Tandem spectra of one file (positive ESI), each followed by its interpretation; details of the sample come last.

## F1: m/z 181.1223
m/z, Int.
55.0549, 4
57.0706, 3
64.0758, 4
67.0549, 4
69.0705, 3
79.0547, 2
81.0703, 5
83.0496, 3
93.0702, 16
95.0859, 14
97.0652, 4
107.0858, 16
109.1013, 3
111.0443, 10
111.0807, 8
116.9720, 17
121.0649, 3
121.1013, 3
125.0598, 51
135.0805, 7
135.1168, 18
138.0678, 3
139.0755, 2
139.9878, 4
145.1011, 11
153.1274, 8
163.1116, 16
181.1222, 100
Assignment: Fragments with one fitting formula: 125.0598 C7H9O2+, 121.0649 C8H9O+, 111.0807 C7H11O+, 111.0443 C6H7O2+, 109.1013 C8H13+, 107.0858 C8H11+, 97.0652 C6H9O+, 95.0859 C7H11+, 93.0702 C7H9+, 83.0496 C5H7O+, 81.0703 C6H9+, 69.0705 C5H9+, 67.0549 C5H7+, 57.0706 C4H9+, 55.0549 C4H7+. RT = 5.5 min

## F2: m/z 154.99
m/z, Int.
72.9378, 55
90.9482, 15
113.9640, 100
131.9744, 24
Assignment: Likely inorganic or metal-containing ion. Estimated probability 0.80. RT = 5.6 min

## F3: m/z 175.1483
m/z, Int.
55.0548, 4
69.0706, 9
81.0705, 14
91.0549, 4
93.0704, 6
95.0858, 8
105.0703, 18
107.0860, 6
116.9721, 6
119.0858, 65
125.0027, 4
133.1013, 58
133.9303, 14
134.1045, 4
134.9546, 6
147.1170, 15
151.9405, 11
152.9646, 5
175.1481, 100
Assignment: Fragments with one fitting formula: 119.0858 C9H11+, 107.0860 C8H11+, 105.0703 C8H9+, 95.0858 C7H11+, 93.0704 C7H9+, 91.0549 C7H7+, 81.0705 C6H9+, 69.0706 C5H9+, 55.0548 C4H7+. RT = 5.6 min

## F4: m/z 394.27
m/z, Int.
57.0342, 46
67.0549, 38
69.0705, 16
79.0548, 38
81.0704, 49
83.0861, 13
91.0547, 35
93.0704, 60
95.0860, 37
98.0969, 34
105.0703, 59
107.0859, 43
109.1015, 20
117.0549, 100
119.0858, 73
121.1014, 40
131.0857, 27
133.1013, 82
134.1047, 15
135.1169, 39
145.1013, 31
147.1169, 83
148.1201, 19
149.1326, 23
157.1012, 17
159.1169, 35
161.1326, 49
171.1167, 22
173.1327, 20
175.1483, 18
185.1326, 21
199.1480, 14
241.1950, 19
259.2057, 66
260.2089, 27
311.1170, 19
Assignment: Fragments with one fitting formula: 173.1327 C13H17+, 171.1167 C13H15+, 161.1326 C12H17+, 159.1169 C12H15+, 157.1012 C12H13+, 149.1326 C11H17+, 145.1013 C11H13+, 131.0857 C10H11+, 119.0858 C9H11+, 117.0549 C5H9O3+, 109.1015 C8H13+, 107.0859 C8H11+, 105.0703 C8H9+, 98.0969 C6H12N+, 95.0860 C7H11+, 93.0704 C7H9+, 91.0547 C7H7+, 83.0861 C6H11+, 81.0704 C6H9+, 79.0548 C6H7+, 69.0705 C5H9+, 67.0549 C5H7+, 57.0342 C3H5O+. RT = 5.6 min

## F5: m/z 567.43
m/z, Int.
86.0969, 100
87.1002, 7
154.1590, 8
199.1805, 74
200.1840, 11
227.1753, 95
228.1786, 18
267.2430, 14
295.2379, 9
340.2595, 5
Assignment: [M+H]+ of C30H55N5O5; a weak lead is Viscumamide, CCC(C)C1NC(=O)C(CC(C)C)NC(=O)C(C(C)CC)NC(=O)C(CC(C)C)NC(=O)C(CC(C)C)NC1=O or something close to it. Likely class: Carboxylic acids and derivatives. The selected precursor is its M+1 isotope peak. Estimated probability 0.50. RT = 5.6 min

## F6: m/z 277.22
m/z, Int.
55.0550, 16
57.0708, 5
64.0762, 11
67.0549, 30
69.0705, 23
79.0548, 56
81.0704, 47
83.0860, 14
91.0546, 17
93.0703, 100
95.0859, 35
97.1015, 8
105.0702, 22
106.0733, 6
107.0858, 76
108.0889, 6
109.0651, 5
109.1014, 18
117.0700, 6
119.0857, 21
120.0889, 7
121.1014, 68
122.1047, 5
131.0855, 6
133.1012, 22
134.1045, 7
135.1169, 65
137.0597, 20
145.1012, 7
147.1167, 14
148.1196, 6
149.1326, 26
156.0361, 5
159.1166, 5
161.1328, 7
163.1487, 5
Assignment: Fragments with one fitting formula: 69.0705 C5H9+, 67.0549 C5H7+, 55.0550 C4H7+. RT = 5.6 min

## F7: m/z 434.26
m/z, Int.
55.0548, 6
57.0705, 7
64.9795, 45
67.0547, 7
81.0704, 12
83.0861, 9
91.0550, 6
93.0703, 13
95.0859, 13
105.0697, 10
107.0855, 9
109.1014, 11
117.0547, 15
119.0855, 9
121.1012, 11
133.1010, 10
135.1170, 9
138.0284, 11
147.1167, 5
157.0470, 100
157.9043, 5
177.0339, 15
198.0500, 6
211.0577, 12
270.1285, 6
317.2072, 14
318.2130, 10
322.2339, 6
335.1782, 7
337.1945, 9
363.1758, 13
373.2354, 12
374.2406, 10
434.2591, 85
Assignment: Best ion formula, uncertain: C23H38NaO6+. The selected precursor is its M+1 isotope peak. Estimated probability 0.74. RT = 5.6 min

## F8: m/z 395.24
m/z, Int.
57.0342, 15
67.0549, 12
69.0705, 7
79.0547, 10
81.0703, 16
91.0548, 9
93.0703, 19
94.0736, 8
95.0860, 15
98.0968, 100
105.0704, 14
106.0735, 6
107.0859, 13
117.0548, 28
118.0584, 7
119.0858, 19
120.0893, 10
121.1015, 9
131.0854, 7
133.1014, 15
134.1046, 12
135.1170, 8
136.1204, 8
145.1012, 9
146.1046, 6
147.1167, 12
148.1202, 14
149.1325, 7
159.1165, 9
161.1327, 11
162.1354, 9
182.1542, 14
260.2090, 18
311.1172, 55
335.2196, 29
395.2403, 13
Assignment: Fragments with one fitting formula: 161.1327 C12H17+, 159.1165 C12H15+, 149.1325 C11H17+, 145.1012 C11H13+, 131.0854 C10H11+, 119.0858 C9H11+, 117.0548 C5H9O3+, 107.0859 C8H11+, 105.0704 C8H9+, 98.0968 C6H12N+, 95.0860 C7H11+, 93.0703 C7H9+, 91.0548 C7H7+, 81.0703 C6H9+, 79.0547 C6H7+, 69.0705 C5H9+, 67.0549 C5H7+, 57.0342 C3H5O+. RT = 5.6 min

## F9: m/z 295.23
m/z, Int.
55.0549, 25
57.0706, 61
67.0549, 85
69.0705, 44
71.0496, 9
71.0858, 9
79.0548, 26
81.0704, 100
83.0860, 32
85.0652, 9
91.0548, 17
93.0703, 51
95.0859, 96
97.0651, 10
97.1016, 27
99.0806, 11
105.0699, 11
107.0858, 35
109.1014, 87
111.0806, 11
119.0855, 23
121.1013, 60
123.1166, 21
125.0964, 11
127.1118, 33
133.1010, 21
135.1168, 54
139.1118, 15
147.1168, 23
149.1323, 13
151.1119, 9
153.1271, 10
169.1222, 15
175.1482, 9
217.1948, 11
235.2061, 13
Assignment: Fragments with one fitting formula: 95.0859 C7H11+, 93.0703 C7H9+, 91.0548 C7H7+, 85.0652 C5H9O+, 83.0860 C6H11+, 81.0704 C6H9+, 79.0548 C6H7+, 71.0858 C5H11+, 71.0496 C4H7O+, 69.0705 C5H9+, 67.0549 C5H7+, 57.0706 C4H9+, 55.0549 C4H7+. RT = 5.6 min

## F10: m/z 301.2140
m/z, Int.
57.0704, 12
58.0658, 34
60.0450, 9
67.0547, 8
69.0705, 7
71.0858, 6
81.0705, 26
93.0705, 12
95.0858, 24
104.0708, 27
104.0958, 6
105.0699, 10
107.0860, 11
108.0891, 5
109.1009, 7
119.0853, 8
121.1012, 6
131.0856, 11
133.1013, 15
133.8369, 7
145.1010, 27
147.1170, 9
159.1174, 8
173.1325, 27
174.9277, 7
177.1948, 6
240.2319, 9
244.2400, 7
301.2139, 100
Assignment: Fragments with one fitting formula: 119.0853 C9H11+, 109.1009 C8H13+, 107.0860 C8H11+, 105.0699 C8H9+, 104.0708 C4H10NO2+, 95.0858 C7H11+, 93.0705 C7H9+, 81.0705 C6H9+, 71.0858 C5H11+, 69.0705 C5H9+, 67.0547 C5H7+, 60.0450 C2H6NO+, 58.0658 C3H8N+, 57.0704 C4H9+. RT = 5.6 min

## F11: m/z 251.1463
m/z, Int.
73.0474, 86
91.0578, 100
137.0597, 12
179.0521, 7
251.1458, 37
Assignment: Likely metal adduct ion. Estimated probability 0.86. RT = 5.6 min

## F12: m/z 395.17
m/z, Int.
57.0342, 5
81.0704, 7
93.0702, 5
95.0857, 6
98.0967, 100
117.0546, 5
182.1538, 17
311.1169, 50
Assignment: Fragments with one fitting formula: 117.0546 C5H9O3+, 98.0967 C6H12N+, 95.0857 C7H11+, 81.0704 C6H9+, 57.0342 C3H5O+. RT = 5.6 min

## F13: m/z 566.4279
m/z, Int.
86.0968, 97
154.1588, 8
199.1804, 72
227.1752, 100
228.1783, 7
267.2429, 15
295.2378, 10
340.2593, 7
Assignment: Fragments with one fitting formula: 154.1588 C10H20N+, 86.0968 C5H12N+. RT = 5.6 min

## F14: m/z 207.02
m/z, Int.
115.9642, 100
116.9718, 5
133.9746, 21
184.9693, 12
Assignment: Likely inorganic or metal-containing ion. A better scan would help confirm this. Estimated probability 0.78. RT = 5.6 min

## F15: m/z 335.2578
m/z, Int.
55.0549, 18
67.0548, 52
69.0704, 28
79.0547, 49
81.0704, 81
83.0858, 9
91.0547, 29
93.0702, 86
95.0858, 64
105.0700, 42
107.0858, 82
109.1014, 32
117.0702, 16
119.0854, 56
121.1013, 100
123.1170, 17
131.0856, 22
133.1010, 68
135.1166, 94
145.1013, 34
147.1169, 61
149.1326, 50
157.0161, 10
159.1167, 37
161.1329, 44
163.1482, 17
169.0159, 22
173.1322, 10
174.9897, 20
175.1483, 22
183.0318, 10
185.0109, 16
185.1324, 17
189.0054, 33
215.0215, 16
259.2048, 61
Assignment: Fragments with one fitting formula: 173.1322 C13H17+, 163.1482 C12H19+, 161.1329 C12H17+, 159.1167 C12H15+, 149.1326 C11H17+, 145.1013 C11H13+, 131.0856 C10H11+, 123.1170 C9H15+, 119.0854 C9H11+, 117.0702 C9H9+, 109.1014 C8H13+, 107.0858 C8H11+, 105.0700 C8H9+, 95.0858 C7H11+, 93.0702 C7H9+, 91.0547 C7H7+, 83.0858 C6H11+, 81.0704 C6H9+, 79.0547 C6H7+, 69.0704 C5H9+, 67.0548 C5H7+, 55.0549 C4H7+. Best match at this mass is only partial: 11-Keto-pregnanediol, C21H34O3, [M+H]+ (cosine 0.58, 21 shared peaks). RT = 5.7 min

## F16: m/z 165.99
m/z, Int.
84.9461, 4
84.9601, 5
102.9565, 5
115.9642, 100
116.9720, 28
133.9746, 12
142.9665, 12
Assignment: Likely inorganic or metal-containing ion. Estimated probability 0.80. RT = 5.7 min

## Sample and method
Organism or sample type: Euphorbiaceae
Mass spectrometer: Q-Exactive Plus
Preparation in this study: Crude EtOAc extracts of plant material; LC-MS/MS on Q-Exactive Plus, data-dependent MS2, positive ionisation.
Method: Q-Exactive Plus, ddMS2, positive mode
Setting: New Caledonia
Extract: ethyl acetate
Material: plant crude extract
Data set: New Caledonian Euphorbiaceae part2
